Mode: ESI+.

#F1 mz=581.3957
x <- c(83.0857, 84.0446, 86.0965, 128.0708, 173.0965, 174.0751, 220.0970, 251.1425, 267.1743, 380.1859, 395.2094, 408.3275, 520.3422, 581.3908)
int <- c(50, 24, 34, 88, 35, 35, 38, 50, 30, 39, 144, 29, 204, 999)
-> Tentative formulas, best first: C35H53N2O5+, score 0.30. Low-mass fragments fit 128.0708 C6H10NO2+, 86.0965 C5H12N+, 84.0446 C4H6NO+, 83.0857 C6H11+. Commonly read as 86.0965 (leucine or isoleucine immonium), though other structures fit. Elutes at 11.9 min.

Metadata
Source: Ampelomyces
Mass spectrometer: Q Exactive
Material: fungal Mycelia
Time: 24 h
Extract: methanol-water (1:1)
Method: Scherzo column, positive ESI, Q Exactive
Project: Tomato Endophyte Positive Mode
Keywords: Tomato, Endophyte
